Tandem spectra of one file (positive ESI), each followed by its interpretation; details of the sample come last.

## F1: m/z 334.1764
70.065 999 C4H8N+
141.102 181 C7H13N2O+
263.140 140 C14H19N2O3+ loss of C3H5NO
188.071 66 C11H10NO2+
136.076 57 C8H10NO+
120.081 55 C8H10N+
169.097 47 C8H13N2O2+
86.096 34
146.060 29
137.079 18
91.054 16
157.076 15
175.087 15
130.065 13
84.044 13
98.060 12
166.086 12
110.071 12
ID: [M+H]+ of C17H23N3O4; probably Ala-Pro-Phe, CC(N)C(=O)N1CCCC1C(=O)NC(Cc1ccccc1)C(=O)O or a near isomer. Class: Polypeptides. Estimated probability 0.75. Observed at 3.3 min.
Possible structures for C17H23N3O4 [M+H]+ (probability): 75% Ala-Pro-Phe, CC(N)C(=O)N1CCCC1C(=O)NC(Cc1ccccc1)C(=O)O; 25% none of these

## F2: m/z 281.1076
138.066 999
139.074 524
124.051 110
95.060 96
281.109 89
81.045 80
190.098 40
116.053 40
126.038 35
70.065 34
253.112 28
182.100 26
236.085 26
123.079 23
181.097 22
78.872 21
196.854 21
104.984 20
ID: Tentative formulas, best first: C12H17N4O2S+, score 0.74. If right, neutral C12H16N4O2S, [M+H]+. Under C12H17N4O2S+: assigned ions: 190.098 C10H12N3O+, 138.066 C6H8N3O+, 124.051 C5H6N3O+, 95.060 C5H7N2+, 81.045 C4H5N2+. Observed at 3.2 min.

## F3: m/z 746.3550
244.170 999 C16H22NO+
217.138 679 C10H21N2OS+
682.369 454 C35H50N6O8+•
226.159 285 C16H20N+
259.080 210
129.104 193
147.115 142
488.289 120
195.079 103 C6H15N2O3S+
356.131 101
245.132 80
411.210 68
84.082 67 C5H10N+
475.205 61 C28H31N2O3S+
167.084 56 C5H15N2O2S+
531.249 50
181.139 49
131.164 46
ID: C35H52N7O9S+; most likely C35H51N7O9S as [M+H]+. No structure assigned. Class: Polypeptides. Estimated probability 0.84. Observed at 3.3 min.
Possible structures for C35H51N7O9S [M+H]+ (probability): 20% CS(=O)CCC(NC(=O)C1CCC(=O)N1)C(=O)N1CCCC1C(=O)NC(Cc1ccccc1)C(=O)N1CCCC1C(=O)NC(CCCCN)C(=O)O (in silico); 80% none of these

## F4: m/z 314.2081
155.118 999 C8H15N2O+
201.123 932 C9H17N2O3+
112.112 441 C7H14N+
86.096 416 C5H12N+
98.096 376 C6H12N+
169.134 345 C9H17N2O+
197.128 182 C10H17N2O2+
72.081 175 C4H10N+
69.070 172 C5H9+
58.065 67 C3H8N+
141.139 46 C8H17N2+
84.081 42 C5H10N+
70.065 36
144.102 27
118.086 25
100.112 17
183.112 16
81.070 15
ID: C15H28N3O4+; most likely C15H27N3O4 as [M+H]+. No structure assigned. Class: Carboxylic acids and derivatives. Estimated probability 0.77. Observed at 3.3 min.

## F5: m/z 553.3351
244.130 999
147.077 158 C5H11N2O3+
211.144 139 C11H19N2O2+
183.149 130 C10H19N2O+
72.081 108 C4H10N+
227.104 76 C11H11N6+
526.702 65
344.295 55 C23H38NO+
ID: Tentatively CC(C)CC(N)C(=O)N1CCCC1C(=O)NC(C(=O)N1CCCC1C(=O)NC(CCC(N)=O)C(=O)O)C(C)C or a related isomer (C26H44N6O7, [M+H]+). Estimated probability 0.52. Observed at 3.3 min.
Possible structures for C26H44N6O7 [M+H]+ (probability): 52% CC(C)CC(N)C(=O)N1CCCC1C(=O)NC(C(=O)N1CCCC1C(=O)NC(CCC(N)=O)C(=O)O)C(C)C; 7% CCC(C)C(N)C(=O)N1CCCC1C(=O)NC(C(=O)N1CCCC1C(=O)NC(CCC(N)=O)C(=O)O)C(C)C (in silico); 41% none of these

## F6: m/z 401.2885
288.204 999 C12H26N5O3+
86.096 773 C5H12N+
70.065 380 C4H8N+
175.119 346 C6H15N4O2+
253.166 320 C12H21N4O2+
401.289 284 precursor
271.177 264 C12H23N4O3+
136.076 217 C8H10NO+
120.081 186 C8H10N+
137.079 162
115.086 148 C5H11N2O+
72.080 110 C4H10N+
270.192 106 C12H24N5O2+
229.155 96 C11H21N2O3+
284.150 92
156.113 90 C7H14N3O+
121.084 86
158.093 75 C6H12N3O2+
ID: Tentatively Ile-Arg-Leu, CCC(C)C(N)C(=O)NC(CCCN=C(N)N)C(=O)NC(CC(C)C)C(=O)O or a related isomer (C18H36N6O4, [M+H]+). Estimated probability 0.52. Observed at 3.1 min.

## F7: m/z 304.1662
159.092 999 C10H11N2+
144.081 512 C10H10N+
132.081 399 C9H10N+
130.065 214 C9H8N+
170.060 205 C11H8NO+
72.081 156 C4H10N+
116.070 86 C5H10NO2+
287.140 78 C16H19N2O3+ loss of NH3
98.060 75 C5H8NO+
70.065 42 C4H8N+
208.883 40
184.989 37
160.076 30
144.958 24
142.065 22
259.146 19
215.000 17
188.071 15
ID: [M+H]+ of C16H21N3O3; probably tryptophylvaline, CC(C)C(NC(=O)C(N)Cc1c[nH]c2ccccc12)C(=O)O or a near isomer. Class: Carboxylic acids and derivatives. Estimated probability 0.74. Observed at 3.4 min.
Possible structures for C16H21N3O3 [M+H]+ (probability): 74% tryptophylvaline, CC(C)C(NC(=O)C(N)Cc1c[nH]c2ccccc12)C(=O)O; 26% none of these

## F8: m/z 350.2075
120.081 999 C8H10N+
86.097 910 C5H12N+
233.167 303
173.962 62
131.951 61
197.963 55
185.963 50
144.959 44
69.070 43 C5H9+
215.973 38
203.140 37
203.973 36
70.065 25
233.984 22
350.210 21 precursor
85.029 21
69.034 21
136.076 19
ID: Ion formula probably C18H28N3O4+. A better scan would help confirm this. Estimated probability 0.79. Observed at 3.3 min.
Possible structures for C18H27N3O4 [M+H]+ (probability): 10% Leu-Phe-Ala, CC(C)CC(N)C(=O)NC(Cc1ccccc1)C(=O)NC(C)C(=O)O; 7% Ile-Phe-Ala, CCC(C)C(N)C(=O)NC(Cc1ccccc1)C(=O)NC(C)C(=O)O; 6% Ile-Ala-Phe, CCC(C)C(N)C(=O)NC(C)C(=O)NC(Cc1ccccc1)C(=O)O; 5% Leu-Ala-Phe, CC(C)CC(N)C(=O)NC(C)C(=O)NC(Cc1ccccc1)C(=O)O; 5% Phe-Leu-Ala, CC(C)CC(NC(=O)C(N)Cc1ccccc1)C(=O)NC(C)C(=O)O; 67% none of these

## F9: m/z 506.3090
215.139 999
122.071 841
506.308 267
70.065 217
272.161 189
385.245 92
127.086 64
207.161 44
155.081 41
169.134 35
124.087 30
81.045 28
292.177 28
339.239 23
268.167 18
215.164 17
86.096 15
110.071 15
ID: Small ions: 127.086 C6H11N2O+, 122.071 C6H8N3+, 70.065 C4H8N+. Often a marker: 70.065 (proline immonium); isomers are possible. Observed at 3.4 min.

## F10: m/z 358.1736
284.101 999 C13H15N3NaO3+ loss of C4H10O
164.056 676
121.051 119
189.094 66
267.074 55
241.095 48 C12H14N2NaO2+
70.065 45 C4H8N+
358.174 40 precursor
86.096 39
136.062 36
165.041 35
284.065 34
147.047 28
145.068 25
344.693 24
100.885 21
ID: Ion formula probably C17H25N3NaO4+. Another ion of the same compound would help confirm this. Estimated probability 0.62. Observed at 3.4 min.

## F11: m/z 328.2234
70.065 999 C4H8N+
229.155 230 C11H21N2O3+ loss of C5H9NO
183.149 213 C10H19N2O+
86.096 107 C5H12N+
72.081 107 C4H10N+
169.133 29
211.144 25
197.129 14
98.060 13
231.172 11
ID: Tentatively Diprotin B, CC(C)CC(NC(=O)C1CCCN1C(=O)C(N)C(C)C)C(=O)O or a related isomer (C16H29N3O4, [M+H]+). Estimated probability 0.52. Observed at 3.3 min.
Possible structures for C16H29N3O4 [M+H]+ (probability): 30% Diprotin B, CC(C)CC(NC(=O)C1CCCN1C(=O)C(N)C(C)C)C(=O)O; 11% CCC(C)C(NC(=O)C1CCCN1C(=O)C(N)C(C)C)C(=O)O; 59% none of these

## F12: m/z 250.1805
91.054 999 C7H7+
136.062 250
158.118 192 C8H16NO2+ loss of C7H8
58.065 132 C3H8N+
250.181 85 precursor
205.098 26
233.093 23
57.070 18
185.928 17
72.080 16
65.039 16
55.934 15
114.092 15
55.054 14
84.080 14
ID: C15H24NO2+; most likely C15H24NO2 as [M]+. No structure assigned. Class: Benzene and substituted derivatives. Estimated probability 0.88. Observed at 3.3 min.
Possible structures for C15H24NO2 [M]+ (probability): 23% C[N+](C)(CCCCCC(=O)O)Cc1ccccc1 (in silico); 77% none of these

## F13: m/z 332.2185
136.076 999 C8H10NO+
86.096 378 C5H12N+
119.049 208 C8H7O+
91.054 197 C7H7+
70.065 181 C4H8N+
147.044 58 C9H7O2+
137.079 57
74.060 49 C3H8NO+
253.167 46
225.172 44
112.087 41 C5H10N3+
120.066 34
270.194 33
69.070 33
115.086 32
72.081 30
102.055 26
249.162 24
ID: Ion formula probably C15H30N3O5+. Class: Carboxylic acids and derivatives. Estimated probability 0.69. Observed at 3.2 min.
Possible structures for C15H29N3O5 [M+H]+ (probability): 25% Marimastat, CNC(=O)C(NC(=O)C(CC(C)C)C(O)C(=O)NO)C(C)(C)C; 4% Ile-Ser-Ile, CCC(C)C(N)C(=O)NC(CO)C(=O)NC(C(=O)O)C(C)CC; 4% Leu-Ser-Ile, CCC(C)C(NC(=O)C(CO)NC(=O)C(N)CC(C)C)C(=O)O; 67% none of these

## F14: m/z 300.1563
86.096 999 C5H12N+
70.065 549 C4H8N+
84.044 154 C4H6NO+
132.102 115 C6H14NO2+
120.081 114 C8H10N+
143.118 90 C7H15N2O+
121.084 78
69.070 55 C5H9+
175.120 44
148.027 41
165.073 40
ID: C13H22N3O5+; most likely C13H21N3O5 as [M+H]+. No structure assigned. A better scan would help confirm this. Estimated probability 0.70. Observed at 3.2 min.

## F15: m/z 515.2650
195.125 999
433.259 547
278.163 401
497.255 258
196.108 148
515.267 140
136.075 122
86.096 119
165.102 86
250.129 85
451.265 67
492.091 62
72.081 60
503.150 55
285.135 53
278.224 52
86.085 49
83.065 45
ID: Precursor loses H2O to 497.255. Small ions: 86.096 C5H12N+, 72.081 C4H10N+. Observed at 3.2 min.

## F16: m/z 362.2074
120.081 999 C8H10N+
249.124 338 C13H17N2O3+
86.096 266 C5H12N+
130.050 190 C5H8NO3+
70.065 69 C4H8N+
243.134 36
249.150 33
69.070 30
84.080 23
191.175 22
85.913 20
ID: Ion formula probably C19H28N3O4+. Estimated probability 0.66. Observed at 3.2 min.

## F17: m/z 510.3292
213.124 999 C10H17N2O3+
70.065 210 C4H8N+
171.149 116 C9H19N2O+
116.070 100 C5H10NO2+
199.144 94 C10H19N2O2+
72.081 76 C4H10N+
223.155 31
110.071 29
312.192 28
197.129 24
251.150 23
213.089 21
403.196 18
306.084 16
ID: Tentatively CC(C)C(N)C(=O)NC(C(=O)NC(C(=O)N1CCCC1C(=O)N1CCCC1C(=O)O)C(C)C)C(C)C or a related isomer (C25H43N5O6, [M+H]+). Class: Polypeptides. Estimated probability 0.65. Observed at 3.2 min.
Possible structures for C25H43N5O6 [M+H]+ (probability): 65% CC(C)C(N)C(=O)NC(C(=O)NC(C(=O)N1CCCC1C(=O)N1CCCC1C(=O)O)C(C)C)C(C)C; 35% none of these

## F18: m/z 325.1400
191.082 999 C10H11N2O2+ from *n1c(=O)c(=O)[nH]c2cc(C)c(C)cc21
81.033 213 C5H5O+
69.033 160 C4H5O+
120.081 115 C8H10N+
71.049 92 C4H7O+
175.087 79 C10H11N2O+
70.065 72 C4H8N+
136.076 53 C8H10NO+
99.044 52 C5H7O2+
190.929 46
307.130 46 C15H19N2O5+ loss of H2O
215.796 45
65.096 39
ID: Likely Quinoxalinedione + 2Methyl +, Cc1cc2[nH]c(=O)c(=O)n(CC(O)C(O)C(O)CO)c2cc1C (C15H20N2O6, [M+H]+). Class: Diazanaphthalenes. Estimated probability 0.81. Observed at 3.4 min.
Possible structures for C15H20N2O6 [M+H]+ (probability): 81% Quinoxalinedione + 2Methyl +, Cc1cc2[nH]c(=O)c(=O)n(CC(O)C(O)C(O)CO)c2cc1C; 19% none of these

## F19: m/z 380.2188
120.080 999 C8H10N+
86.096 873 C5H12N+
233.165 313 C14H21N2O+
249.123 96 C13H17N2O3+
267.134 62 C13H19N2O4+
69.070 60 C5H9+
261.160 34
130.049 20
ID: Tentatively Leu-Phe-Thr, CC(C)CC(N)C(=O)NC(Cc1ccccc1)C(=O)NC(C(=O)O)C(C)O or a related isomer (C19H29N3O5, [M+H]+). Class: Polypeptides. Estimated probability 0.52. Observed at 3.2 min.
Possible structures for C19H29N3O5 [M+H]+ (probability): 22% Ile-Phe-Thr, CCC(C)C(N)C(=O)NC(Cc1ccccc1)C(=O)NC(C(=O)O)C(C)O; 19% Leu-Phe-Thr, CC(C)CC(N)C(=O)NC(Cc1ccccc1)C(=O)NC(C(=O)O)C(C)O; 59% none of these

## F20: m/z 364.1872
70.065 999 C4H8N+
171.114 229
74.060 106 C3H8NO+
166.087 74 C9H12NO2+
267.136 61
199.108 57 C9H15N2O3+
120.081 56 C8H10N+
110.072 52 C5H8N3+
86.097 51 C5H12N+
187.146 47
115.086 39
126.092 28
249.129 26
94.943 25
222.126 24
66.009 24
304.191 23
123.128 22
ID: [M+H]+ of C18H25N3O5; probably Pro-Thr-Phe, CC(O)C(NC(=O)C1CCCN1)C(=O)NC(Cc1ccccc1)C(=O)O or a near isomer. Estimated probability 0.71. Observed at 3.2 min.
Possible structures for C18H25N3O5 [M+H]+ (probability): 71% Pro-Thr-Phe, CC(O)C(NC(=O)C1CCCN1)C(=O)NC(Cc1ccccc1)C(=O)O; 29% none of these

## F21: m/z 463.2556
70.065 999 C4H8N+
86.096 490 C5H12N+
141.102 461 C7H13N2O+
169.097 300 C8H13N2O2+
183.149 271 C10H19N2O+
211.145 215 C11H19N2O2+
217.134 185 C13H17N2O+
110.071 155 C5H8N3+
245.130 143
72.080 128 C4H10N+
136.076 110 C8H10NO+
295.167 103 C18H21N3O+•
269.164 84 C17H21N2O+
233.129 83 C13H17N2O2+
235.118 68
98.060 66 C5H8NO+
463.261 66
120.081 64 C8H10N+
ID: C23H35N4O6+; most likely C23H34N4O6 as [M+H]+. No structure assigned. Estimated probability 0.72. Observed at 3.4 min.
Possible structures for C23H34N4O6 [M+H]+ (probability): 8% CC(C)CC(NC(=O)C(C)NC(=O)C1CCCN1C(=O)C(N)Cc1ccc(O)cc1)C(=O)O; 4% CC(C)CC(NC(=O)C1CCCN1C(=O)C(C)N)C(=O)NC(Cc1ccc(O)cc1)C(=O)O (in silico); 4% CC(C)CC(N)C(=O)N1CCCC1C(=O)NC(C)C(=O)NC(Cc1ccc(O)cc1)C(=O)O (in silico); 84% none of these

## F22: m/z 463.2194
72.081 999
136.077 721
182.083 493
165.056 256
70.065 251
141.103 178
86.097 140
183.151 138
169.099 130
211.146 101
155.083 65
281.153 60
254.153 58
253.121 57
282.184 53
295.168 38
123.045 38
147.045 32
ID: Small ions: 86.097 C5H12N+, 72.081 C4H10N+, 70.065 C4H8N+. Often a marker: 70.065 (proline immonium); isomers are possible. Observed at 3.4 min.

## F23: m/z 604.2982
261.125 999 C17H15N3+•
227.105 990 C13H13N3O+•
233.130 958
169.135 854
326.174 828
489.239 747 C27H31N5O4+•
136.076 613 C8H10NO+
197.130 566
360.194 412
116.071 396 C5H10NO2+
604.303 313 precursor
342.184 277 C21H26O4+•
441.239 185 C25H33N2O5+
461.245 166 C28H33N2O4+
229.120 158 C13H15N3O+•
201.125 121
226.120 90
98.061 86 C5H8NO+
ID: [M+H]+ of C29H41N5O9; probably beta-casochemotide-1, CC(C)C(NC(=O)C1CCCN1C(=O)C(N)Cc1ccc(O)cc1)C(=O)NC(CCC(=O)O)C(=O)N1CCCC1C(=O)O or a near isomer. Class: Polypeptides. Estimated probability 0.79. Observed at 3.2 min.
Possible structures for C29H41N5O9 [M+H]+ (probability): 79% beta-casochemotide-1, CC(C)C(NC(=O)C1CCCN1C(=O)C(N)Cc1ccc(O)cc1)C(=O)NC(CCC(=O)O)C(=O)N1CCCC1C(=O)O; 21% none of these

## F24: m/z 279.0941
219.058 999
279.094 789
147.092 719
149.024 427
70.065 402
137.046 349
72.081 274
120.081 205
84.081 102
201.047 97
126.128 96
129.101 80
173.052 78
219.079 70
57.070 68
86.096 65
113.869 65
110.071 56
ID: Small ions: 147.092 C9H11N2+, 120.081 C8H10N+, 86.096 C5H12N+, 84.081 C5H10N+, 72.081 C4H10N+, 70.065 C4H8N+, 57.070 C4H9+. Often a marker: 120.081 (phenylalanine immonium), 70.065 (proline immonium); isomers are possible. Observed at 3.3 min.

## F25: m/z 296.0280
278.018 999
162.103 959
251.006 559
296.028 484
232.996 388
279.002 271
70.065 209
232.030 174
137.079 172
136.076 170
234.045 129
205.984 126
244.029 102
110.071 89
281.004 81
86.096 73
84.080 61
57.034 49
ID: Precursor loses NH3 to 279.002, H2O to 278.018, CH3NO to 251.006. Small ions: 110.071 C5H8N3+, 86.096 C5H12N+, 84.080 C5H10N+, 70.065 C4H8N+. Often a marker: 70.065 (proline immonium); isomers are possible. Observed at 3.2 min.

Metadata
Organism or sample type: Burkholderia
Mass spectrometer: Orbitrap ID-X
Preparation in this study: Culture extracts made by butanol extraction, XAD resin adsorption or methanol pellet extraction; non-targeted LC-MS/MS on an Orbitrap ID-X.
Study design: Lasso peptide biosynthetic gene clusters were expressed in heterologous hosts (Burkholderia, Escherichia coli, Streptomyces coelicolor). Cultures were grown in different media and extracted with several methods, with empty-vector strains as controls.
Extract: butanol
Method: Orbitrap ID-X LC-MS/MS
Medium: M20
Data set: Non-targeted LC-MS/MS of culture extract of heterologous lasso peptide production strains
